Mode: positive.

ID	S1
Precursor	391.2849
    149.024 = 100.0 C8H5O3+
    150.028 = 15.6
    121.027 = 12.9 C7H5O2+
    389.315 = 11.1
    148.948 = 9.2
    167.080 = 8.4
    121.101 = 8.3 C9H13+
    195.126 = 8.3
    333.272 = 8.3
    121.070 = 8.0
    97.101 = 7.8 C7H13+
    271.175 = 7.8
    123.084 = 7.1
    151.024 = 7.1
    131.051 = 7.0
    317.177 = 7.0
    160.068 = 6.8
    349.331 = 6.7
Result: Likely formula C24H38O4 ([M+H]+, ion C24H39O4+). Likely class: Benzene and substituted derivatives. Confidence 0.90. Retention 490 s.
Structure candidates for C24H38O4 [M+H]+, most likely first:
- 5% 2-hexadecoxycarbonylbenzoic acid, CCCCCCCCCCCCCCCCOC(=O)c1ccccc1C(=O)O
- 4% Dioctyl Phthalate, CCCCCCCCOC(=O)c1ccccc1C(=O)OCCCCCCCC
- 3% 2-O-octan-3-yl 1-O-octyl benzene-1,2-dicarboxylate, CCCCCCCCOC(=O)c1ccccc1C(=O)OC(CC)CCCCC
- 88% something else

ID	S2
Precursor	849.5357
    519.263 = 100.0
    520.262 = 28.0 C22H44NNaO9P+
    256.966 = 11.5
    808.012 = 11.1
    521.258 = 7.4
    363.176 = 6.2
    808.994 = 6.0
    497.275 = 5.5
    133.093 = 5.1
    465.328 = 5.1
    289.180 = 4.9
    371.269 = 4.8
    403.284 = 4.8
    118.087 = 4.7 C5H12NO2+
    303.195 = 4.4
    377.270 = 4.4
    423.300 = 4.4
    547.503 = 4.4
Result: Best ion formula, uncertain: C44H79N2NaO10P+. Another ion of the same compound would help confirm this. Confidence 0.69. Retention 496 s.

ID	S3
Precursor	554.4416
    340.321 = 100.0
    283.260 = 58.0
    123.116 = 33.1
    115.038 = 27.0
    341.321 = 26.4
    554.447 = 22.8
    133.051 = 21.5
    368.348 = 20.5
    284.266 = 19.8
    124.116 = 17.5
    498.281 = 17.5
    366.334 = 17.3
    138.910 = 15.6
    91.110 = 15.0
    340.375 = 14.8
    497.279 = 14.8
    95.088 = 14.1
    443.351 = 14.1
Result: Best ion formula, uncertain: C32H60NO6+. A better scan would help confirm this. Retention 497 s.

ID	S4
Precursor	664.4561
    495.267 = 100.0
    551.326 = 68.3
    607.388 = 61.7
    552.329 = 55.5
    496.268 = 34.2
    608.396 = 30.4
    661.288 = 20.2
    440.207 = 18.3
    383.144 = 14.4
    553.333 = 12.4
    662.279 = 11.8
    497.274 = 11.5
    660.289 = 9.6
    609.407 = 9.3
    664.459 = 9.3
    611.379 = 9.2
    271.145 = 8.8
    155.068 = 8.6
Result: Best ion formula, uncertain: C42H64O4P+. The selected precursor is its M+1 isotope peak. Confidence 0.82. Retention 521 s.

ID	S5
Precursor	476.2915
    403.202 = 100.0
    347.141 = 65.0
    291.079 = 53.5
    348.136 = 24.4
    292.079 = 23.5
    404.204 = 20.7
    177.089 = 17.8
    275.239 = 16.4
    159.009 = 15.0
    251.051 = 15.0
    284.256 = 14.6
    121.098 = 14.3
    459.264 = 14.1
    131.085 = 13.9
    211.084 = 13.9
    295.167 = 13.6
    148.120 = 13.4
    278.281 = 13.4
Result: Losses from the precursor: NH3 to 459.264. Low-mass fragments fit 131.085 C10H11+. Candidate ion formulas, none certain: C26H42N3O3S+ 0.16. Retention 551 s.

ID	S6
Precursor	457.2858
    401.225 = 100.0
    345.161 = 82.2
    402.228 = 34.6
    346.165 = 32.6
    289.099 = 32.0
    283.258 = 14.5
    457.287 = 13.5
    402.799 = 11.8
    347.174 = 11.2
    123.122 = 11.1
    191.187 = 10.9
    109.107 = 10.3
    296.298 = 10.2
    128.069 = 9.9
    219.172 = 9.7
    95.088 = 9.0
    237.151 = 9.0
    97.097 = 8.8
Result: Losses from the precursor: C4H8 to 401.225. Candidate ion formulas, none certain: C30H37N2O2+ 0.33. Retention 557 s.

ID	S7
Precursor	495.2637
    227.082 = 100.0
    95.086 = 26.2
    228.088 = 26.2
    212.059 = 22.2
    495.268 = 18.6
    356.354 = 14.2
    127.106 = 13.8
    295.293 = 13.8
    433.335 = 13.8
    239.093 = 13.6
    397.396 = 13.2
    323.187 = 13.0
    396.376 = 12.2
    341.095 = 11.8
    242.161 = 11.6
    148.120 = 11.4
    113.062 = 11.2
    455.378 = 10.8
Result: Low-mass fragments fit 95.086 C7H11+. Retention 558 s.

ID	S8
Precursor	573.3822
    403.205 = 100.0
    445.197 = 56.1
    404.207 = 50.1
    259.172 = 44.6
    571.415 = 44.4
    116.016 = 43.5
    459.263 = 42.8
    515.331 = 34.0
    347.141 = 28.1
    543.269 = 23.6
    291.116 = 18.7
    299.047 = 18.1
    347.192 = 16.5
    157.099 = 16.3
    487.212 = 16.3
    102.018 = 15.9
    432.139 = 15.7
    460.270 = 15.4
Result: Low-mass fragments fit 102.018 C3H4NO3+. Retention 574 s.

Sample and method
Species named by the depositors: Homo sapiens
Instrument: maXis
Preparation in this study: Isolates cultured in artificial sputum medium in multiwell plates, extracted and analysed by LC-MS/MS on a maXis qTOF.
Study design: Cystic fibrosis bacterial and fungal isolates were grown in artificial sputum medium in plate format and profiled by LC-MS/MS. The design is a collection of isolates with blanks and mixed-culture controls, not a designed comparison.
Material: culture
Medium: artificial sputum medium
Data set: CF Strains ASM Media
Repository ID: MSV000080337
